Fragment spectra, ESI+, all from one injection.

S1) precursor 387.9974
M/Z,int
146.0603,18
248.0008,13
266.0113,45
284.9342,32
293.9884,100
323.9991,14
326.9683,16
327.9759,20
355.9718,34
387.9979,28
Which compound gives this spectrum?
Reads as metal adduct ion. Estimated probability 0.51. tR 392 s.

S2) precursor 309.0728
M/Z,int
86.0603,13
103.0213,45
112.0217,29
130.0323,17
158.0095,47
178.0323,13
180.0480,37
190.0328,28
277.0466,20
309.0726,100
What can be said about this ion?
Losses from the precursor: CH4O to 277.0466. Ion C14H17N2O2S2+, likely [M+H]+ of C14H16N2O2S2; structure open. Estimated probability 0.87. tR 396 s.

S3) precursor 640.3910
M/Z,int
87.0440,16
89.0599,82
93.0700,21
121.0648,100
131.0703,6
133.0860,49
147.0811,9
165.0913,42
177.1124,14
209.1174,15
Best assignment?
Likely OCCOCCOCCOCCOCCOCCOCCOCCOCCOCCOCCOCCOc1ccccc1 (C30H54O13, [M+NH4]+). Likely class: Phenol ethers. Estimated probability 0.75. tR 396 s.
Chance of each structure for C30H54O13 [M+NH4]+: OCCOCCOCCOCCOCCOCCOCCOCCOCCOCCOCCOCCOc1ccccc1 0.75; none of these 0.25

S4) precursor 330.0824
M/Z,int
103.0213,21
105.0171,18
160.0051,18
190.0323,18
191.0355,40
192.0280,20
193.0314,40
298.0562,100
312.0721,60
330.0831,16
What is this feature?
Losses from the precursor: H2O to 312.0721, CH4O to 298.0562. Formula: undetermined. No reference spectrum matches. tR 397 s.

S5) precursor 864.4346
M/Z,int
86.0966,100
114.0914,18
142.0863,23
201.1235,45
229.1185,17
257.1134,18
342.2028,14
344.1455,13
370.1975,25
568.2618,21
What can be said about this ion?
Ion C40H62N7O14+, likely [M+H]+ of C40H61N7O14; structure open. Likely class: Carboxylic acids and derivatives. Estimated probability 0.79. tR 398 s.

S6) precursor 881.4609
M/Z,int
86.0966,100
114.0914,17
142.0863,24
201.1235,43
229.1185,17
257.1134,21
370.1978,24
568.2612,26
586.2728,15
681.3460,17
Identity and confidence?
Ion formula probably C40H65N8O14+. Another ion of the same compound would help confirm this. Estimated probability 0.70. tR 398 s.

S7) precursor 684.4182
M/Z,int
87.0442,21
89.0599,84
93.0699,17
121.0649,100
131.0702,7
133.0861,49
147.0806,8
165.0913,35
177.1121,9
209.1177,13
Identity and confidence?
[M+NH4]+ of C32H58O14; best candidate, uncertain: OCCOCCOCCOCCOCCOCCOCCOCCOCCOCCOCCOCCOCCOc1ccccc1. Likely class: Phenol ethers. Estimated probability 0.60. tR 399 s.
Chance of each structure for C32H58O14 [M+NH4]+: OCCOCCOCCOCCOCCOCCOCCOCCOCCOCCOCCOCCOCCOc1ccccc1 0.60; none of these 0.40

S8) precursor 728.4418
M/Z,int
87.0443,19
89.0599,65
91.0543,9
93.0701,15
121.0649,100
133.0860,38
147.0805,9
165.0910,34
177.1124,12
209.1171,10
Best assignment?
[M+NH4]+ of C34H62O15; best candidate, uncertain: OCCOCCOCCOCCOCCOCCOCCOCCOCCOCCOCCOCCOCCOCCOc1ccccc1. Estimated probability 0.64. tR 400 s.
Chance of each structure for C34H62O15 [M+NH4]+: OCCOCCOCCOCCOCCOCCOCCOCCOCCOCCOCCOCCOCCOCCOc1ccccc1 0.64; none of these 0.36

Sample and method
Sample origin: Escherichia coli
MS platform: Q Exactive
This injection: treatment: domoic acid; method: chelomics; strain: Nissle; material: culture extract
Study: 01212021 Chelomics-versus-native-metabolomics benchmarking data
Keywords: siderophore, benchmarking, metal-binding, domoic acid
